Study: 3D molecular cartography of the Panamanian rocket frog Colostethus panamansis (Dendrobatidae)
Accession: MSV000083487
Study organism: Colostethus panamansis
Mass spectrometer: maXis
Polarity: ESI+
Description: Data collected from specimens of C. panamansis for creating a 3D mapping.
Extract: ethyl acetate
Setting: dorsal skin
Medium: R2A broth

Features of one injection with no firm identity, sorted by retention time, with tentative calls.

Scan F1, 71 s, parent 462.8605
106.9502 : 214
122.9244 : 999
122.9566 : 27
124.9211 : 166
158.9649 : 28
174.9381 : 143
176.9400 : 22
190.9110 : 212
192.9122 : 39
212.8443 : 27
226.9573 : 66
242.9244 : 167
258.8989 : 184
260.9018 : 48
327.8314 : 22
Likely inorganic or metal-containing ion. (p = 0.80)

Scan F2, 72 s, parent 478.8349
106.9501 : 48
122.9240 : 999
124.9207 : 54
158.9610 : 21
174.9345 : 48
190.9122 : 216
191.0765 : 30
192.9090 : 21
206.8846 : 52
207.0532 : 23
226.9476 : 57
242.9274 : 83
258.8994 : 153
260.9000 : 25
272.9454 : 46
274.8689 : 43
Likely inorganic or metal-containing ion. (p = 0.80)

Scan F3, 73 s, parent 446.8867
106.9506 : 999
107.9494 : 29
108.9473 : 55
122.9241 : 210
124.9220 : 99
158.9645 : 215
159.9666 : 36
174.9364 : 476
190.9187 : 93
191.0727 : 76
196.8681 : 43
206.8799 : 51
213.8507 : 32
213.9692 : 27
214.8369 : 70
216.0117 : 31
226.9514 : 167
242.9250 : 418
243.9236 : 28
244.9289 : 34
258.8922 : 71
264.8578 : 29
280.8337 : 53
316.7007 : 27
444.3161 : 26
Likely inorganic or metal-containing ion. (p = 0.80)

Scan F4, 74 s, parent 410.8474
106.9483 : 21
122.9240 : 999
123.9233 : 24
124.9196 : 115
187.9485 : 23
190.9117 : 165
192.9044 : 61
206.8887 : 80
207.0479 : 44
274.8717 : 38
Likely inorganic or metal-containing ion. (p = 0.80)

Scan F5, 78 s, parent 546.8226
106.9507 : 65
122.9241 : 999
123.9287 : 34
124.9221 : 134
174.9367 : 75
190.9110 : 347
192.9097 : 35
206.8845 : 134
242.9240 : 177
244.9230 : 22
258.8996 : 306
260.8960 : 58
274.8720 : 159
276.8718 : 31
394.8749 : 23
Likely inorganic or metal-containing ion. (p = 0.80)

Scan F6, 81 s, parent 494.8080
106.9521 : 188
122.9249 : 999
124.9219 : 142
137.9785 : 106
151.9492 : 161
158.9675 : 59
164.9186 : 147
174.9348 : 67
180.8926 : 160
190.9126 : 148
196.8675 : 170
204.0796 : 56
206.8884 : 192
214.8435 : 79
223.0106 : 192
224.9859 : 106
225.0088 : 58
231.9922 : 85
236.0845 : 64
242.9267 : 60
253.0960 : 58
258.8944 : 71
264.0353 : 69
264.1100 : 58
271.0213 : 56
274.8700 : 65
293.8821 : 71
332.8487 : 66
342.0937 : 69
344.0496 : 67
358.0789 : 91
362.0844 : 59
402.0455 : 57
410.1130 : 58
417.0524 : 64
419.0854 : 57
Likely inorganic or metal-containing ion. This scan alone may not settle the call. (p = 0.56)

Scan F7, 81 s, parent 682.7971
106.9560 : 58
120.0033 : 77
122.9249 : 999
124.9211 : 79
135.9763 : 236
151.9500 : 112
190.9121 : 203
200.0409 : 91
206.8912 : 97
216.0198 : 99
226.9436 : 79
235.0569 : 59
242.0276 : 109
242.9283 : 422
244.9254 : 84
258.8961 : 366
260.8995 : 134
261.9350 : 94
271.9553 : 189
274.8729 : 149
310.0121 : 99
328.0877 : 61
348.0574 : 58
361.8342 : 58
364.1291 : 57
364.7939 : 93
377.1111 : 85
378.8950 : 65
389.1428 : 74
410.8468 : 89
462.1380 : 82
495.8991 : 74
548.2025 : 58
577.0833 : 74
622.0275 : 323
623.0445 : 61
Likely inorganic or metal-containing ion. This scan alone may not settle the call. (p = 0.73)

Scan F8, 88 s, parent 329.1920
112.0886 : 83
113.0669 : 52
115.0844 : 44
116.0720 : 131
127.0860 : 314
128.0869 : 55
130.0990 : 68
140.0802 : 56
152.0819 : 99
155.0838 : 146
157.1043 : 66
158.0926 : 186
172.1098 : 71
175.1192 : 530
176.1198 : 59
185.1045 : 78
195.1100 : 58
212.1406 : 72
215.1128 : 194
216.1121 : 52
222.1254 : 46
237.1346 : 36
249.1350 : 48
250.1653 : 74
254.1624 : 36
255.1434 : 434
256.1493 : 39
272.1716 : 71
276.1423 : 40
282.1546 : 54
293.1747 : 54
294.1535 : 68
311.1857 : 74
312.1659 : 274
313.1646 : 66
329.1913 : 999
Likely H-Gly-Pro-Arg-OH, NCC(=O)N1CCCC1C(=O)NC(CCCN=C(N)N)C(=O)O or a close isomer (C13H24N6O4, [M+H]+). Class: Polypeptides. (p = 0.71).
Assigned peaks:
116.0720 C5H10NO2+
127.0860 C6H11N2O+
152.0819 C7H10N3O+
158.0926 C6H12N3O2+
175.1192 C6H15N4O2+
185.1045 C7H13N4O2+
195.1100 C5H15N4O4+
212.1406 C10H18N3O2+
215.1128 C8H15N4O3+
216.1121 C12H14N3O+
222.1254 C11H16N3O2+
237.1346 C11H17N4O2+ loss of C2H8N2O2
249.1350 C12H17N4O2+ loss of CH8N2O2
250.1653 C12H20N5O+ loss of CH5NO3
254.1624 C11H20N5O2+ loss of C2H5NO2
255.1434 C11H19N4O3+ loss of C2H6N2O
272.1716 C11H22N5O3+ loss of C2H3NO
276.1423 C13H18N5O2+ loss of 2 H2O + NH3
282.1546 C12H20N5O3+ loss of CH5NO
293.1747 C13H21N6O2+ loss of 2 H2O
294.1535 C13H20N5O3+ loss of H2O + NH3
311.1857 C13H23N6O3+ loss of H2O
312.1659 C13H22N5O4+ loss of NH3
313.1646 C12H21N6O4+ loss of CH4
329.1913 C13H25N6O4+ precursor
Structure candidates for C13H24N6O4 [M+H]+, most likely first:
H-Gly-Pro-Arg-OH, NCC(=O)N1CCCC1C(=O)NC(CCCN=C(N)N)C(=O)O 71%
none of these 29%

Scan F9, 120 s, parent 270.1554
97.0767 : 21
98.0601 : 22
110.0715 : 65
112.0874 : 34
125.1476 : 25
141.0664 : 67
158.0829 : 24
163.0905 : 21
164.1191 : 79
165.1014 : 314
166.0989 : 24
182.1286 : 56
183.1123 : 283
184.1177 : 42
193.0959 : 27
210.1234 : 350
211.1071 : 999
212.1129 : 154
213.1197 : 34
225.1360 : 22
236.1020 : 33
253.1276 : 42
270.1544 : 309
Ion C11H20N5O3+, likely [M+H]+ of C11H19N5O3; structure open. (p = 0.70).
Assigned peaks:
110.0715 C5H8N3+
141.0664 C6H9N2O2+
164.1191 C9H14N3+
165.1014 C9H13N2O+
182.1286 C9H16N3O+ loss of C2H4N2O2
183.1123 C9H15N2O2+ loss of C2H5N3O
210.1234 C10H16N3O2+ loss of CH4N2O
211.1071 C10H15N2O3+ loss of CH5N3
253.1276 C11H17N4O3+ loss of NH3
270.1544 C11H20N5O3+ precursor

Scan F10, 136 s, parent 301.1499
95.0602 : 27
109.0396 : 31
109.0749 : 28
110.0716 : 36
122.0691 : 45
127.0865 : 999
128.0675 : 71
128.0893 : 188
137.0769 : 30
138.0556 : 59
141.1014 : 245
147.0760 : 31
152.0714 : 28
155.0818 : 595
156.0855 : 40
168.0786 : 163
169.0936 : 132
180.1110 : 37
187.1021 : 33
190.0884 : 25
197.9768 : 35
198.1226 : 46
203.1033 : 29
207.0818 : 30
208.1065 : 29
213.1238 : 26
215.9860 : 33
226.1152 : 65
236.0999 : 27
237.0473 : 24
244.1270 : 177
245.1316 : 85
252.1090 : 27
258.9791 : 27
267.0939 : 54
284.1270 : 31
Best ion formula, uncertain: C12H21N4O5+. (p = 0.61).
Assigned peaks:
127.0865 C6H11N2O+
138.0556 C7H8NO2+
141.1014 C7H13N2O+
155.0818 C7H11N2O2+
198.1226 C9H16N3O2+
244.1270 C10H18N3O4+ loss of C2H3NO

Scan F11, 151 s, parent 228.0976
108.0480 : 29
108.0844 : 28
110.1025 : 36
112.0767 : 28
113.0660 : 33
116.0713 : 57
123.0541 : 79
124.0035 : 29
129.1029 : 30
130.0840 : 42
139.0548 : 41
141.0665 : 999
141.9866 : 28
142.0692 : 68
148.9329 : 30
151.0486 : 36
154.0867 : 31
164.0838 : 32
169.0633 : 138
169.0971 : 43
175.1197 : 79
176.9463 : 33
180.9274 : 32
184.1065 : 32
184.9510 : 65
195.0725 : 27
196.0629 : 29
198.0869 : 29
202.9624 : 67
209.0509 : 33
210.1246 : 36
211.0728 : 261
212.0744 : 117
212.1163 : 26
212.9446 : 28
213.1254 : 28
Best ion formula, uncertain: C9H14N3O4+. (p = 0.59).
Assigned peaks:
116.0713 C5H10NO2+
123.0541 C6H7N2O+
141.0665 C6H9N2O2+ loss of C3H5NO2
169.0971 C8H13N2O2+ loss of CHNO2
211.0728 C9H11N2O4+ loss of NH3

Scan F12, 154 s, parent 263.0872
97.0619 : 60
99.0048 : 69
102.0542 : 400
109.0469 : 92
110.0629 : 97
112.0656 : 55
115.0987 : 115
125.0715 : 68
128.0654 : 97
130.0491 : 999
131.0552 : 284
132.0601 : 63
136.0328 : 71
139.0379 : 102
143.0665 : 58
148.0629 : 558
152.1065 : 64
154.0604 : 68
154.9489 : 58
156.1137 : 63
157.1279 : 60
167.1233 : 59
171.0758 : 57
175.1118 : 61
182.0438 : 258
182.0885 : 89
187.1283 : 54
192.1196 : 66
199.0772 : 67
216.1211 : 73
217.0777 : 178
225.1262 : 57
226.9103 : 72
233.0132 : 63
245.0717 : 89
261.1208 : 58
Best ion formula, uncertain: C9H15N2O7+. Class: Carboxylic acids and derivatives. (p = 0.57).
Assigned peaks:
102.0542 C4H8NO2+
125.0715 C6H9N2O+
130.0491 C5H8NO3+
139.0379 C7H7O3+
171.0758 C7H11N2O3+ loss of C2H4O4
182.0438 C8H8NO4+ loss of CH7NO3
Structure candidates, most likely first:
Asp-Glu, NC(CC(=O)O)C(=O)NC(CCC(=O)O)C(=O)O as [M+H]+ 18%
beta-Asp-Glu, NC(CC(=O)NC(CCC(=O)O)C(=O)O)C(=O)O as [M+H]+ 9%
2-[[(Z)-3-carboxyprop-2-enoyl]amino]pentanedioic acid, O=C(O)C=CC(=O)NC(CCC(=O)O)C(=O)O as [M+NH4]+ 3%
none of these 70%

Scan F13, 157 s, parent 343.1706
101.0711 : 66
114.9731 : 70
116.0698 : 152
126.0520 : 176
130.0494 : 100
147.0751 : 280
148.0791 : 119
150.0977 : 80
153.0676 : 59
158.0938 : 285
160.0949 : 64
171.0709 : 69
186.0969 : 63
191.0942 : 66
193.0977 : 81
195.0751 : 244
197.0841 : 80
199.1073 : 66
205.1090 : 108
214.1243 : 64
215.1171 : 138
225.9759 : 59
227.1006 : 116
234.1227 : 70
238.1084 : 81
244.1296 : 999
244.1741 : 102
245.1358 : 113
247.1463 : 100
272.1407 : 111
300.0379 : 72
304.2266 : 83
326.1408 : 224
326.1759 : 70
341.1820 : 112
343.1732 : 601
Small ions: 147.0751 C5H11N2O3+, 116.0698 C5H10NO2+, 101.0711 C4H9N2O+. Formula: undetermined. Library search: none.

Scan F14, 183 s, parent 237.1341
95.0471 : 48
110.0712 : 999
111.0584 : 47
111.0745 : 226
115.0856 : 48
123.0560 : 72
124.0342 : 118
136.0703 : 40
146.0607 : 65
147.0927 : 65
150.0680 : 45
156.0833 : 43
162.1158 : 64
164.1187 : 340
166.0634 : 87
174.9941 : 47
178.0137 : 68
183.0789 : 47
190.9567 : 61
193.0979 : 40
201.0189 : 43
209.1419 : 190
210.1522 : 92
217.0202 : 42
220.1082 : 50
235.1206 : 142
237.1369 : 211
Best ion formula, uncertain: C11H17N4O2+. (p = 0.83).
Assigned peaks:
110.0712 C5H8N3+
115.0856 C5H11N2O+
123.0560 C6H7N2O+
146.0607 C9H8NO+ loss of C2H9N3O
147.0927 C9H11N2+ loss of C2H6N2O2
164.1187 C9H14N3+ loss of C2H3NO2
209.1419 C10H17N4O+ loss of CO
220.1082 C11H14N3O2+ loss of NH3
237.1369 C11H17N4O2+ precursor

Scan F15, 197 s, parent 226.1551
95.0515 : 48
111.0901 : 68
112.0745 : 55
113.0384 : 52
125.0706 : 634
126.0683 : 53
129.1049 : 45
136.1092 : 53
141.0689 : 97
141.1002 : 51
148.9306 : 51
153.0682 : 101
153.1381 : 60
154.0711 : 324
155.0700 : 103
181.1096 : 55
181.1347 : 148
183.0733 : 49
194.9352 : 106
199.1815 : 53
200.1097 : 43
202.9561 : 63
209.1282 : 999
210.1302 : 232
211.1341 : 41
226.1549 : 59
Ion C11H20N3O2+, likely [M+H]+ of C11H19N3O2; structure open. Class: Carboxylic acids and derivatives. (p = 0.87).
Assigned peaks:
111.0901 C6H11N2+
112.0745 C6H10NO+
113.0384 C9H5+
125.0706 C6H9N2O+
136.1092 C4H14N3O2+ loss of C7H6
153.1381 C9H17N2+ loss of C2H3NO2
181.1347 C10H17N2O+ loss of CH3NO
209.1282 C11H17N2O2+ loss of NH3
226.1549 C11H20N3O2+ precursor
Structure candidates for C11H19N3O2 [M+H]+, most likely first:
NCCCCC1NC(=O)C2CCCN2C1=O 39%
none of these 61%

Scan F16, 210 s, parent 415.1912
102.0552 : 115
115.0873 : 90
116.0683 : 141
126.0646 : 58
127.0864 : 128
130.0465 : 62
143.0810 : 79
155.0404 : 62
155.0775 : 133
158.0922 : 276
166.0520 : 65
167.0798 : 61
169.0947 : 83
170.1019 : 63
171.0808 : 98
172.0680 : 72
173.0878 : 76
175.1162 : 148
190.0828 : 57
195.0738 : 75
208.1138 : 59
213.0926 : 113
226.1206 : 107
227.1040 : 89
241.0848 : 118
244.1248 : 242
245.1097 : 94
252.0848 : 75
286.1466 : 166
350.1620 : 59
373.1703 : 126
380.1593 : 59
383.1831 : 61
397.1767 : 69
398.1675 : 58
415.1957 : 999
Losses from the precursor: NH3 to 398.1675, C5H7NO3 to 286.1466. Small ions: 115.0873 C5H11N2O+, 102.0552 C4H8NO2+. Formula candidates: C20H27N6O2S+ (score 0.26, explains 100%). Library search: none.
